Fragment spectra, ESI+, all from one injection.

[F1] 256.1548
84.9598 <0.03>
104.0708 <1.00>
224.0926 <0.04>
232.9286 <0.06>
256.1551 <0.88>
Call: By mass alone: 104.0708 C4H10NO2+. Formula: undetermined. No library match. RT = 3.0 min

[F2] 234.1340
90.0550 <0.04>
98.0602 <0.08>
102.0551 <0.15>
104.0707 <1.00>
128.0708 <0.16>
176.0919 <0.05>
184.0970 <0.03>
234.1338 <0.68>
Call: By mass alone: 128.0708 C6H10NO2+, 104.0707 C4H10NO2+, 102.0551 C4H8NO2+, 98.0602 C5H8NO+. Formula: undetermined. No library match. RT = 2.0 min

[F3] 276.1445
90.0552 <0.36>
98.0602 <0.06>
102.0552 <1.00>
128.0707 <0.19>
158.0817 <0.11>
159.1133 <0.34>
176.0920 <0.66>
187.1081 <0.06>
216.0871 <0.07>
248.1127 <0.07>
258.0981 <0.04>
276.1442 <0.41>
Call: By mass alone: 159.1133 C7H15N2O2+, 158.0817 C7H12NO3+, 128.0707 C6H10NO2+, 102.0552 C4H8NO2+, 98.0602 C5H8NO+, 90.0552 C3H8NO2+. Formula: undetermined. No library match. RT = 1.3 min

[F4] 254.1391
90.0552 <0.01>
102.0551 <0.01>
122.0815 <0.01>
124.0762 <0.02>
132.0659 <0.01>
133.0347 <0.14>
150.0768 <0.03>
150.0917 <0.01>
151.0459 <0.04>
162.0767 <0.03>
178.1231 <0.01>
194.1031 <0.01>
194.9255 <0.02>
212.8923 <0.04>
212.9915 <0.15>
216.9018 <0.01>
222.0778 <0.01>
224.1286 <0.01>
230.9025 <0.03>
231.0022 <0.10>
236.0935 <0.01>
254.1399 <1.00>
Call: By mass alone: 150.0917 C9H12NO+, 132.0659 C5H10NO3+, 124.0762 C7H10NO+, 122.0815 C4H12NO3+, 102.0551 C4H8NO2+, 90.0552 C3H8NO2+. Formula: undetermined. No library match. RT = 0.7 min

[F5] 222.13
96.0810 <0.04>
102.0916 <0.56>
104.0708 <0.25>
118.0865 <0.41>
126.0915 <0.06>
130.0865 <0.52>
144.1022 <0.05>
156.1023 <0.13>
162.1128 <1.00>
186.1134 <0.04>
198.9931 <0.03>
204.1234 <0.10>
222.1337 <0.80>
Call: Formula: undetermined. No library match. RT = 0.9 min

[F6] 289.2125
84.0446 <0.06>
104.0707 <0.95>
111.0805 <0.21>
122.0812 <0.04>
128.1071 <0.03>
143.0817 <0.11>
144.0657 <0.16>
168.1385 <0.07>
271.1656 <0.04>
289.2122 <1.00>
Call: By mass alone: 168.1385 C10H18NO+, 144.0657 C6H10NO3+, 143.0817 C6H11N2O2+, 111.0805 C7H11O+, 104.0707 C4H10NO2+, 84.0446 C4H6NO+. Formula: undetermined. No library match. RT = 3.9 min

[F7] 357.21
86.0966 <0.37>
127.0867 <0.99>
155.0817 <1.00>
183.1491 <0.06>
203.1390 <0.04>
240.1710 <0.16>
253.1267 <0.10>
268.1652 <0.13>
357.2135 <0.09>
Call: By mass alone: 155.0817 C7H11N2O2+, 127.0867 C6H11N2O+, 86.0966 C5H12N+. Formula: undetermined. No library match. RT = 3.0 min

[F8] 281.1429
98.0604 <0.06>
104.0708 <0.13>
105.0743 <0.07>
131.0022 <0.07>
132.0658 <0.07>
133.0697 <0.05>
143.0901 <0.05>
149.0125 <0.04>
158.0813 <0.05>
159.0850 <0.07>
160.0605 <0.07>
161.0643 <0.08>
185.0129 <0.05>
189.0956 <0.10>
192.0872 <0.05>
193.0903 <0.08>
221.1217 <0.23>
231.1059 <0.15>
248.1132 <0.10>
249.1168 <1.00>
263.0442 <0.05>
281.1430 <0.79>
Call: Ion formula probably C11H22NO7+. What was isolated is the M+1 isotope of that ion. RT = 0.9 min

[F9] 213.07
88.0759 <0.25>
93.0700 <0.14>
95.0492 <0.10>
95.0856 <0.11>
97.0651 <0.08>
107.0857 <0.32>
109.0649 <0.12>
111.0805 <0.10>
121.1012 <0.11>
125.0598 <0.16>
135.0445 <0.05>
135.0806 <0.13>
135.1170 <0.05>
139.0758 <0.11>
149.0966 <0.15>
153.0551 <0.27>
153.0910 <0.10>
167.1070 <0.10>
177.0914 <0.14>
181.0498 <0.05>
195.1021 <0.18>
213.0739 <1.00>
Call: By mass alone: 149.0966 C10H13O+, 135.0806 C9H11O+, 125.0598 C7H9O2+, 121.1012 C9H13+, 111.0805 C7H11O+, 109.0649 C7H9O+, 107.0857 C8H11+, 97.0651 C6H9O+, 95.0856 C7H11+, 95.0492 C6H7O+, 93.0700 C7H9+, 88.0759 C4H10NO+. Formula: undetermined. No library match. RT = 3.8 min

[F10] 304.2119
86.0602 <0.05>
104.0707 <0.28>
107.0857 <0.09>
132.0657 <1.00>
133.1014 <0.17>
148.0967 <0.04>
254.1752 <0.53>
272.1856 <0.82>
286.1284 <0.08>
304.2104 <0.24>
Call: By mass alone: 132.0657 C5H10NO3+, 104.0707 C4H10NO2+, 86.0602 C4H8NO+. Formula: undetermined. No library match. RT = 2.5 min

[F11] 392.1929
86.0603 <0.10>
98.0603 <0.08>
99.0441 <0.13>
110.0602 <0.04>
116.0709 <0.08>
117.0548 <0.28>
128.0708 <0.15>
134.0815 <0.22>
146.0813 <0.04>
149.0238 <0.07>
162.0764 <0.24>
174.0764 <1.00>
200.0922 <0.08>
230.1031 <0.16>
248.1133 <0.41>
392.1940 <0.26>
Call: By mass alone: 162.0764 C6H12NO4+, 134.0815 C5H12NO3+, 128.0708 C6H10NO2+, 117.0548 C5H9O3+, 116.0709 C5H10NO2+, 99.0441 C5H7O2+, 98.0603 C5H8NO+, 86.0603 C4H8NO+. Formula: undetermined. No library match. RT = 3.5 min

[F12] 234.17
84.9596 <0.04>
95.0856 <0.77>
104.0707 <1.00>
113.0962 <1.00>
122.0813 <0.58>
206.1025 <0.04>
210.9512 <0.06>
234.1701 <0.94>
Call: By mass alone: 122.0813 C4H12NO3+, 113.0962 C7H13O+, 104.0707 C4H10NO2+. Formula: undetermined. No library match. RT = 2.5 min

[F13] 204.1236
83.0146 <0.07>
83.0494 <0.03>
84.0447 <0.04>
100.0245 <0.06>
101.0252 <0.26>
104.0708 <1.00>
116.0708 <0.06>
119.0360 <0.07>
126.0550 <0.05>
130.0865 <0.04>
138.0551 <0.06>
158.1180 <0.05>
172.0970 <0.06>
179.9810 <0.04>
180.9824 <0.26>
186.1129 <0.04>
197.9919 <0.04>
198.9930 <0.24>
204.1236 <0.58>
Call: By mass alone: 172.0970 C8H14NO3+, 116.0708 C5H10NO2+, 104.0708 C4H10NO2+. Formula: undetermined. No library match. RT = 0.7 min

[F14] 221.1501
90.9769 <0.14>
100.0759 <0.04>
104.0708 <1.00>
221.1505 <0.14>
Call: By mass alone: 104.0708 C4H10NO2+. Formula: undetermined. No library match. RT = 2.1 min

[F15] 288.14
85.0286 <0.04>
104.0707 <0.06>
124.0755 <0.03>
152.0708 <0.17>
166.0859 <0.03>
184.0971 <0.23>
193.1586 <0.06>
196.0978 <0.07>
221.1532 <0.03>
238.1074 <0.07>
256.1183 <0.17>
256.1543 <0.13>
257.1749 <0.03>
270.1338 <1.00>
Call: By mass alone: 104.0707 C4H10NO2+. Formula: undetermined. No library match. RT = 3.3 min

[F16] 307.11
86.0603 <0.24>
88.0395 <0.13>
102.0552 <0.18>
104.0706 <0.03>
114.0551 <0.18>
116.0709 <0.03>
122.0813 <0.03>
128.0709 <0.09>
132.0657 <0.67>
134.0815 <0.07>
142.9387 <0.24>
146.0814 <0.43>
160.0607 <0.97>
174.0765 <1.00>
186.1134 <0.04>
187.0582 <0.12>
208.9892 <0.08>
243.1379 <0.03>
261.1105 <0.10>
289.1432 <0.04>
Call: By mass alone: 146.0814 C6H12NO3+, 134.0815 C5H12NO3+, 132.0657 C5H10NO3+, 128.0709 C6H10NO2+, 114.0551 C5H8NO2+, 102.0552 C4H8NO2+, 88.0395 C3H6NO2+, 86.0603 C4H8NO+. Formula: undetermined. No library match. RT = 0.8 min

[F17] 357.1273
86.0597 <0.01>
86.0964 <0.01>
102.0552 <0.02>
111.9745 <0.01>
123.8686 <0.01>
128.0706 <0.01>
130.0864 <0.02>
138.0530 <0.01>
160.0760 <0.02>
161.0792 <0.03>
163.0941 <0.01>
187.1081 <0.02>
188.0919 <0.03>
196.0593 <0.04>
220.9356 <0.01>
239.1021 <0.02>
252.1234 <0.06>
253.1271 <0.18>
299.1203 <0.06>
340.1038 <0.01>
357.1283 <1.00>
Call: By mass alone: 130.0864 C6H12NO2+, 128.0706 C6H10NO2+, 102.0552 C4H8NO2+, 86.0964 C5H12N+. Formula: undetermined. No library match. RT = 2.8 min

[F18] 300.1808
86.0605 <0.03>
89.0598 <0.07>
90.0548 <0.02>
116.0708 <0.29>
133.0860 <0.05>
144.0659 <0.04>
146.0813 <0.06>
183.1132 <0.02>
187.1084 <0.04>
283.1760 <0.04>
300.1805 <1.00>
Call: By mass alone: 146.0813 C6H12NO3+, 144.0659 C6H10NO3+, 133.0860 C6H13O3+, 116.0708 C5H10NO2+, 90.0548 C3H8NO2+, 89.0598 C4H9O2+, 86.0605 C4H8NO+. Formula: undetermined. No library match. RT = 2.9 min

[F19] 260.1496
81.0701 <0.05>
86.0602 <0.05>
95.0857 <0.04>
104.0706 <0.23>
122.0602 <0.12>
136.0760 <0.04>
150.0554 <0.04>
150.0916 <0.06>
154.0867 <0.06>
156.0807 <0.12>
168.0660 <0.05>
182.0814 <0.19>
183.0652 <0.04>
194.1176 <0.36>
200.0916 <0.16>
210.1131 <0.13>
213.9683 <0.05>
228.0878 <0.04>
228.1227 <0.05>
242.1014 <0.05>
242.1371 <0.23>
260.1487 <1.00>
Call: By mass alone: 154.0867 C8H12NO2+, 104.0706 C4H10NO2+, 95.0857 C7H11+, 86.0602 C4H8NO+, 81.0701 C6H9+. Formula: undetermined. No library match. RT = 3.1 min

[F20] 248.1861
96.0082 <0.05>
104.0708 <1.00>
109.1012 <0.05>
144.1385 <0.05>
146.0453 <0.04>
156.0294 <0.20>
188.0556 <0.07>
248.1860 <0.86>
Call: By mass alone: 144.1385 C8H18NO+, 104.0708 C4H10NO2+. Formula: undetermined. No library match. RT = 3.3 min

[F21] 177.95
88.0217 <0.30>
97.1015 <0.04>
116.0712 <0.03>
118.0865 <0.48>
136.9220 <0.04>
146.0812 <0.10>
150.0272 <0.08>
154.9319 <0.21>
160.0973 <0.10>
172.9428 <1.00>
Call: Formula: undetermined. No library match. RT = 0.7 min

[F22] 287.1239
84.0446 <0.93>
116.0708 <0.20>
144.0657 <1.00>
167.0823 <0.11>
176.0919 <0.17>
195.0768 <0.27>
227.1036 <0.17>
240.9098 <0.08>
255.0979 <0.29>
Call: The ion at 144.0657 would be the monomer if this is a proton-bound dimer. By mass alone: 144.0657 C6H10NO3+, 116.0708 C5H10NO2+, 84.0446 C4H6NO+. Formula: undetermined. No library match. RT = 3.1 min

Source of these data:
Source given for the study: environmental samples
Acquired on: Q Exactive
Sample: extract: solid-phase extraction (PPL); setting: coral reef, Moorea; material: reef seawater dissolved organic matter (PPL extract)
Dataset: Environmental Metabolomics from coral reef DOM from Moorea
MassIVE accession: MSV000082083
